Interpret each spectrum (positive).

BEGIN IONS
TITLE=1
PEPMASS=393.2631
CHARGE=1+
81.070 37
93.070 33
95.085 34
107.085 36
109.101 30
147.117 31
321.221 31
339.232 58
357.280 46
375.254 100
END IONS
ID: C23H37O5+; most likely C23H36O5 as [M+H]+. No structure assigned. Estimated probability 0.78. Observed at 4.3 min.
Peak assignments: m/z 81.070 C6H9+ | m/z 93.070 C7H9+ | m/z 95.085 C7H11+ | m/z 107.085 C8H11+ | m/z 109.101 C8H13+ | m/z 147.117 C11H15+ | m/z 321.221 C23H29O+ loss of H8O4 | m/z 339.232 C23H31O2+ loss of 3 H2O | m/z 375.254 C23H35O4+ loss of H2O

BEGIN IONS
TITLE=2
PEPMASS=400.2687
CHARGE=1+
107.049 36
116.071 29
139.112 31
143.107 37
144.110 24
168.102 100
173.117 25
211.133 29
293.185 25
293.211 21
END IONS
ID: Tentative composition C21H38NO6+. Estimated probability 0.53. Observed at 4.3 min.
Peak assignments: m/z 107.049 C7H7O+ | m/z 116.071 C5H10NO2+ | m/z 139.112 C9H15O+ | m/z 143.107 C8H15O2+ | m/z 168.102 C9H14NO2+ | m/z 173.117 C9H17O3+ | m/z 211.133 C12H19O3+ | m/z 293.211 C18H29O3+

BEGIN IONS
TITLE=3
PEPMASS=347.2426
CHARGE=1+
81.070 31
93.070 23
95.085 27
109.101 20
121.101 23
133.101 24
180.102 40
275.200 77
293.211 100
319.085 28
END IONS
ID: C18H35O6+; most likely C18H34O6 as [M+H]+. No structure assigned. Class: Fatty Acyls. Estimated probability 0.98. Observed at 4.3 min.
Chance of each structure for C18H34O6 [M+H]+: Phloionic acid, O=C(O)CCCCCCCC(O)C(O)CCCCCCCC(=O)O (30%) | something else (70%)
Peak assignments: m/z 81.070 C6H9+ | m/z 93.070 C7H9+ | m/z 95.085 C7H11+ | m/z 109.101 C8H13+ | m/z 121.101 C9H13+ | m/z 133.101 C10H13+ | m/z 275.200 C18H27O2+ loss of H8O4 | m/z 293.211 C18H29O3+ loss of 3 H2O

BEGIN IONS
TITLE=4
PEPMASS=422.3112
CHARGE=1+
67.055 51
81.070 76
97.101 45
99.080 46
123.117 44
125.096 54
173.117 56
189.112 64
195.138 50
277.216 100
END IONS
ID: Probably MG 18:1;O3, C21H40O7, as [M+NH4]+. Estimated probability 0.84. Observed at 4.3 min.
Peak assignments: m/z 67.055 C5H7+ | m/z 81.070 C6H9+ | m/z 97.101 C7H13+ | m/z 99.080 C6H11O+ | m/z 123.117 C9H15+ | m/z 125.096 C8H13O+ | m/z 173.117 C9H17O3+ | m/z 189.112 C9H17O4+ | m/z 195.138 C12H19O2+ | m/z 277.216 C18H29O2+

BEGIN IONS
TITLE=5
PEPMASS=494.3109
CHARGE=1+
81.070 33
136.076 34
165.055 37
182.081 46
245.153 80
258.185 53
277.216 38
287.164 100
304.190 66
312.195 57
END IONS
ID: C27H44NO7+; most likely C27H43NO7 as [M+H]+. No structure assigned. Estimated probability 0.88. Observed at 4.3 min.
Peak assignments: m/z 81.070 C6H9+ | m/z 136.076 C8H10NO+ | m/z 165.055 C9H9O3+ | m/z 182.081 C9H12NO3+ | m/z 245.153 C16H21O2+ | m/z 258.185 C17H24NO+ | m/z 277.216 C18H29O2+ | m/z 287.164 C18H23O3+ | m/z 304.190 C18H26NO3+

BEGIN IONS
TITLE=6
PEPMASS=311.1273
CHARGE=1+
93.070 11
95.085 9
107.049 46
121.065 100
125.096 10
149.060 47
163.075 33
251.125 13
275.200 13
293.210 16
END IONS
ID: Tentative composition C19H19O4+. Estimated probability 0.67. Observed at 4.3 min.
Peak assignments: m/z 93.070 C7H9+ | m/z 95.085 C7H11+ | m/z 107.049 C7H7O+ | m/z 121.065 C8H9O+ | m/z 125.096 C8H13O+ | m/z 149.060 C9H9O2+ | m/z 163.075 C10H11O2+

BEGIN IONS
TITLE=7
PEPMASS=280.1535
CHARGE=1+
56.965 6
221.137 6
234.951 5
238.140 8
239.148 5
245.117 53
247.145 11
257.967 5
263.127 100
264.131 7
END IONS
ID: Tentative composition C15H22NO4+. This scan alone may not settle the call. Estimated probability 0.80. Observed at 4.3 min.
Peak assignments: m/z 245.117 C15H17O3+ loss of H2O + NH3 | m/z 263.127 C15H19O4+ loss of NH3

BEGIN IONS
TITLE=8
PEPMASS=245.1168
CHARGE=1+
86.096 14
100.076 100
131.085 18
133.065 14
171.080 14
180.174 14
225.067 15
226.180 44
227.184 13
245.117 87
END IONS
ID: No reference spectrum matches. Formula: undetermined. Fragments with one fitting formula: 131.085 C10H11+, 100.076 C5H10NO+, 86.096 C5H12N+. Observed at 4.3 min.

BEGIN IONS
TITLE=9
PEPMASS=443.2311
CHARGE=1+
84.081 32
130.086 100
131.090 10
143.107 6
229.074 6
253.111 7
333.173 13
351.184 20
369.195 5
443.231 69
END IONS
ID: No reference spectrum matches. Formula candidates: C28H31N2O3+, score 0.13; C20H35N4O5S+, score 0.08. Fragments with one fitting formula: 143.107 C8H15O2+, 130.086 C6H12NO2+, 84.081 C5H10N+. Observed at 4.3 min.

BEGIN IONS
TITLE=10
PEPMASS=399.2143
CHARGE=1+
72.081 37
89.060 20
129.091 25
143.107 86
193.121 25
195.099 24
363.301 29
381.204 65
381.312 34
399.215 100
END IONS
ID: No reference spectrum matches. Formula: undetermined. Losses from the precursor: H2O to 381.204. Fragments with one fitting formula: 143.107 C8H15O2+, 129.091 C7H13O2+, 89.060 C4H9O2+, 72.081 C4H10N+. Observed at 4.3 min.

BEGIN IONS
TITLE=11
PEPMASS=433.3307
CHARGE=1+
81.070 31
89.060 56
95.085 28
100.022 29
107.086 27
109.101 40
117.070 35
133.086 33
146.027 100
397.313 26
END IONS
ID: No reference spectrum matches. Formula: undetermined. Fragments with one fitting formula: 133.086 C6H13O3+, 117.070 C9H9+, 109.101 C8H13+, 107.086 C8H11+, 95.085 C7H11+, 89.060 C4H9O2+, 81.070 C6H9+. Observed at 4.3 min.

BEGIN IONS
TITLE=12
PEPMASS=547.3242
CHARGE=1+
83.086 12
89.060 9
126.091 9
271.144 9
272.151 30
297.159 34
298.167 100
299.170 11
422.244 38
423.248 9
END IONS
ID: Tentative composition C32H43N4O4+. This scan alone may not settle the call. Estimated probability 0.63. Observed at 4.3 min.
Peak assignments: m/z 83.086 C6H11+ | m/z 126.091 C7H12NO+ | m/z 271.144 C16H19N2O2+ | m/z 272.151 C16H20N2O2+• | m/z 297.159 C18H21N2O2+ | m/z 298.167 C18H22N2O2+• | m/z 422.244 C25H32N3O3+

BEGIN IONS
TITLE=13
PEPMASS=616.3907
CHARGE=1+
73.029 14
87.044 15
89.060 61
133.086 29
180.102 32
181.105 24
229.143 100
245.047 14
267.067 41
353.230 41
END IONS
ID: Tentative composition C28H58NO13+. This scan alone may not settle the call. Estimated probability 0.87. Observed at 4.3 min.
Peak assignments: m/z 73.029 C3H5O2+ | m/z 87.044 C4H7O2+ | m/z 89.060 C4H9O2+ | m/z 133.086 C6H13O3+ | m/z 180.102 C10H14NO2+ | m/z 229.143 C12H21O4+

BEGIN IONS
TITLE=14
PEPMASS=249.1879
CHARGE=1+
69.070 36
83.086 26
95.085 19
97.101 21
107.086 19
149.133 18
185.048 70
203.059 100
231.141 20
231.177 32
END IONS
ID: C13H29O2S+; most likely C13H28O2S as [M+H]+. No structure assigned. This scan alone may not settle the call. Estimated probability 0.87. Observed at 4.4 min.
Peak assignments: m/z 69.070 C5H9+ | m/z 83.086 C6H11+ | m/z 95.085 C7H11+ | m/z 97.101 C7H13+ | m/z 107.086 C8H11+ | m/z 149.133 C11H17+ | m/z 231.177 C13H27OS+ loss of H2O

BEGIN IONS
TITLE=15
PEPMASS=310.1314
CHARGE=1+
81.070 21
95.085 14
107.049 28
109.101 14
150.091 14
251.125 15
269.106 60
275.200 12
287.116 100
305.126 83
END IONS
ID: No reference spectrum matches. Formula: undetermined. Fragments with one fitting formula: 109.101 C8H13+, 107.049 C7H7O+, 95.085 C7H11+, 81.070 C6H9+. Observed at 4.4 min.

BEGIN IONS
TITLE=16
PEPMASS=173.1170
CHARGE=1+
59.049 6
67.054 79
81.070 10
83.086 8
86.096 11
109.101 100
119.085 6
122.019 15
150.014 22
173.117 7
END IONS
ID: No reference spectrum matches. Formula: undetermined. Losses from the precursor: CH2O2 + H2O to 109.101. Fragments with one fitting formula: 109.101 C8H13+, 83.086 C6H11+, 81.070 C6H9+, 67.054 C5H7+, 59.049 C3H7O+. Observed at 4.4 min.

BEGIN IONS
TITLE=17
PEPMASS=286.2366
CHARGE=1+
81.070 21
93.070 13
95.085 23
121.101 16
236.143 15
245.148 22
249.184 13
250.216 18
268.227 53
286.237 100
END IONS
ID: Tentative composition C16H32NO3+. Estimated probability 0.83. Observed at 4.4 min.
Peak assignments: m/z 81.070 C6H9+ | m/z 93.070 C7H9+ | m/z 95.085 C7H11+ | m/z 121.101 C9H13+ | m/z 250.216 C16H28NO+ loss of 2 H2O | m/z 268.227 C16H30NO2+ loss of H2O | m/z 286.237 precursor

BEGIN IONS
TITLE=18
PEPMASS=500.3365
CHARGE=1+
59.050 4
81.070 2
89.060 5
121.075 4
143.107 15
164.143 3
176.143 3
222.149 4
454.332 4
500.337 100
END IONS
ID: C30H46NO5+; most likely C30H45NO5 as [M+H]+. No structure assigned. Estimated probability 0.81. Observed at 4.4 min.
Peak assignments: m/z 59.050 C3H7O+ | m/z 81.070 C6H9+ | m/z 143.107 C8H15O2+ | m/z 164.143 C11H18N+ | m/z 176.143 C12H18N+ | m/z 222.149 C13H20NO2+ | m/z 454.332 C29H44NO3+ loss of CH2O2 | m/z 500.337 precursor

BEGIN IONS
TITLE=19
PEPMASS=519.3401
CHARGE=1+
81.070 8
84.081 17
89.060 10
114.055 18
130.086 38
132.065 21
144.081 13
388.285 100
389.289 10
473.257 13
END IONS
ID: Tentative composition C29H47N2O6+. This scan alone may not settle the call. Estimated probability 0.79. Observed at 4.4 min.
Peak assignments: m/z 81.070 C6H9+ | m/z 84.081 C5H10N+ | m/z 114.055 C5H8NO2+ | m/z 130.086 C6H12NO2+ | m/z 132.065 C5H10NO3+ | m/z 144.081 C10H10N+ | m/z 388.285 C24H38NO3+

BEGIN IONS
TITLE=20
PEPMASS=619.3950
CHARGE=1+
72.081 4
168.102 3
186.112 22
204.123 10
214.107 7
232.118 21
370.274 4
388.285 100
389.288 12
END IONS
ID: Tentative composition C34H55N2O8+. This ion alone may not settle the call. Estimated probability 0.67. Observed at 4.4 min.
Peak assignments: m/z 72.081 C4H10N+ | m/z 186.112 C9H16NO3+ | m/z 204.123 C9H18NO4+ | m/z 214.107 C10H16NO4+ | m/z 232.118 C10H18NO5+ | m/z 388.285 C24H38NO3+

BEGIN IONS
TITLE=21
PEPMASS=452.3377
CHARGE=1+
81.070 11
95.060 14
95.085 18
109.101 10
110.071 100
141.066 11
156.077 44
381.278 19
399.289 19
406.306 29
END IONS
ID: Tentative composition C26H46NO5+. This scan alone may not settle the call. Observed at 4.5 min.

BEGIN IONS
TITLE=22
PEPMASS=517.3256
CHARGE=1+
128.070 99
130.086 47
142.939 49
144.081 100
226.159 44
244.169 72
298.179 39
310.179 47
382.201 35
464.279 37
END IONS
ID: Tentative composition C29H45N2O6+. This scan alone may not settle the call. Estimated probability 0.79. Observed at 4.5 min.
Peak assignments: m/z 128.070 C6H10NO2+ | m/z 130.086 C6H12NO2+ | m/z 144.081 C10H10N+ | m/z 226.159 C16H20N+ | m/z 244.169 C16H22NO+ | m/z 298.179 C19H24NO2+ | m/z 310.179 C20H24NO2+ | m/z 464.279 C29H38NO4+ loss of 2 H2O + NH3

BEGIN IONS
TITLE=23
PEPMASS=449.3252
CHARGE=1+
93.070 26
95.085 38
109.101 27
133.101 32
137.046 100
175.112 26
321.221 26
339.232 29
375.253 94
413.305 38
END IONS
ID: Tentative composition C27H45O5+. Estimated probability 0.55. Observed at 4.5 min.
Chance of each structure for C27H44O5 [M+H]+: 2-Deoxyecdysone, CC(C(O)CCC(C)(C)O)C1CCC2(O)C3=CC(=O)C4CC(O)CCC4(C)C3CCC12C (18%) | 22-Deoxyecdysone, CC(CCCC(C)(C)O)C1CCC2(O)C3=CC(=O)C4CC(O)C(O)CC4(C)C3CCC12C (4%) | Digitogenin, CC1CCC2(OC1)OC1C(O)C3C4CCC5CC(O)C(O)CC5(C)C4CCC3(C)C1C2C (3%) | something else (75%)
Peak assignments: m/z 93.070 C7H9+ | m/z 95.085 C7H11+ | m/z 109.101 C8H13+ | m/z 133.101 C10H13+ | m/z 175.112 C12H15O+ | m/z 375.253 C23H35O4+ loss of C4H10O | m/z 413.305 C27H41O3+ loss of 2 H2O

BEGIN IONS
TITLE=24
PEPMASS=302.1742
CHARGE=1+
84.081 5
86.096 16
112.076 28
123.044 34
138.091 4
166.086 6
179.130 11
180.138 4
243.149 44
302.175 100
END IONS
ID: C18H24NO3+; most likely C18H23NO3 as [M+H]+. No structure assigned. Estimated probability 0.84. Observed at 4.5 min.
Chance of each structure for C18H23NO3 [M+H]+: O=C(C=CC=CCCc1ccc(O)c(O)c1)N1CCCCC1 (in silico) (17%) | something else (83%)
Peak assignments: m/z 84.081 C5H10N+ | m/z 86.096 C5H12N+ | m/z 112.076 C6H10NO+ | m/z 123.044 C7H7O2+ | m/z 138.091 C8H12NO+ | m/z 166.086 C9H12NO2+ | m/z 179.130 C11H17NO+• | m/z 180.138 C11H18NO+ | m/z 302.175 precursor

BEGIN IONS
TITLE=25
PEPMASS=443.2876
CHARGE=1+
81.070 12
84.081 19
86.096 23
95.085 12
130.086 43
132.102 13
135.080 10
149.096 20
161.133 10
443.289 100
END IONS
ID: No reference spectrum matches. Formula candidates: C26H39N2O4+, score 0.10. Fragments with one fitting formula: 161.133 C12H17+, 149.096 C10H13O+, 135.080 C9H11O+, 132.102 C6H14NO2+, 130.086 C6H12NO2+, 95.085 C7H11+, 86.096 C5H12N+, 84.081 C5H10N+, 81.070 C6H9+. Observed at 4.5 min.

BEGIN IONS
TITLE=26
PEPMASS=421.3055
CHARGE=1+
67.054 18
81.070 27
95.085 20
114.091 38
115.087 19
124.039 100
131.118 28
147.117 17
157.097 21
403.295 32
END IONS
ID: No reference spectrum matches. Formula: undetermined. Losses from the precursor: H2O to 403.295. Fragments with one fitting formula: 157.097 C7H13N2O2+, 147.117 C11H15+, 124.039 C6H6NO2+, 115.087 C5H11N2O+, 114.091 C6H12NO+, 95.085 C7H11+, 81.070 C6H9+, 67.054 C5H7+. Observed at 4.5 min.

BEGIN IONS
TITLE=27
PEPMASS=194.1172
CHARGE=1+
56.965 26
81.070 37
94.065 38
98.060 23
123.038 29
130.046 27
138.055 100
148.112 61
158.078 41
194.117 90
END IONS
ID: C11H16NO2+; most likely C11H15NO2 as [M+H]+. No structure assigned. Estimated probability 0.90. Observed at 4.6 min.
Chance of each structure for C11H15NO2 [M+H]+: 4-(Butylamino)benzoic acid, CCCCNc1ccc(C(=O)O)cc1 (10%) | CC1CCC2=C(CC1)C(=O)N(C)C2=O (6%) | 3-(4-methylcyclohexylidene)pyrrolidine-2,5-dione, CC1CCC(=C2CC(=O)NC2=O)CC1 (5%) | something else (79%)
Peak assignments: m/z 81.070 C6H9+ | m/z 94.065 C6H8N+ | m/z 98.060 C5H8NO+ loss of C6H8O | m/z 138.055 C7H8NO2+ loss of C4H8 | m/z 148.112 C10H14N+ loss of CH2O2 | m/z 194.117 precursor

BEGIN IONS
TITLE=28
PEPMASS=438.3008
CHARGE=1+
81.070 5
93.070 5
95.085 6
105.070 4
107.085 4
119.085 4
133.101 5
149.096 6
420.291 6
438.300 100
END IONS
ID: Tentative composition C28H40NO3+. Estimated probability 0.53. Observed at 4.6 min.
Peak assignments: m/z 81.070 C6H9+ | m/z 93.070 C7H9+ | m/z 95.085 C7H11+ | m/z 105.070 C8H9+ | m/z 107.085 C8H11+ | m/z 119.085 C9H11+ | m/z 133.101 C10H13+ | m/z 149.096 C10H13O+ | m/z 420.291 C28H38NO2+ loss of H2O | m/z 438.300 precursor

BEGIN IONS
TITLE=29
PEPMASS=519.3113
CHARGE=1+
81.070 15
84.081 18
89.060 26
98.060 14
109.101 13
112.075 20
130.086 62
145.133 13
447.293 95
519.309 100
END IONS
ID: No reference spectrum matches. Formula: undetermined. Fragments with one fitting formula: 145.133 C7H17N2O+, 109.101 C8H13+, 98.060 C5H8NO+, 89.060 C4H9O2+, 84.081 C5H10N+, 81.070 C6H9+. Observed at 4.6 min.

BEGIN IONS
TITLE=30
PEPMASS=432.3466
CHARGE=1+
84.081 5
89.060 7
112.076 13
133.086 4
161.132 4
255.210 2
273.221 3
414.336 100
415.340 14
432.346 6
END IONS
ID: Tentatively CC1CNC2C(C)C3C(CC4C5CCC6CC(O)CCC6(C)C5CCC43C)OC2(O)C1 or a related isomer (C27H45NO3, [M+H]+). Class: Steroids and steroid derivatives. Estimated probability 0.51. Observed at 4.6 min.
Chance of each structure for C27H45NO3 [M+H]+: CC1CNC2C(C)C3C(CC4C5CCC6CC(O)CCC6(C)C5CCC43C)OC2(O)C1 (35%) | CC1CNC2(CC1O)OC1CC3C4CCC5CC(O)CCC5(C)C4CCC3(C)C1C2C (6%) | Peimine, CC1CCC2N(C1)CC1C3CC4C(CC(O)C5CC(O)CCC54C)C3CCC1C2(C)O (3%) | something else (56%)
Peak assignments: m/z 84.081 C5H10N+ | m/z 112.076 C6H10NO+ | m/z 414.336 C27H44NO2+ loss of H2O | m/z 432.346 precursor

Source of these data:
Source: Homo sapiens
Acquired on: Q Exactive
Study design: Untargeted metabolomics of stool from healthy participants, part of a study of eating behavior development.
Clinical group: healthy
Extract: ethanol-water (9:1)
Method: C18 RP-UHPLC, Q Exactive, positive mode
Material: stool
Dataset: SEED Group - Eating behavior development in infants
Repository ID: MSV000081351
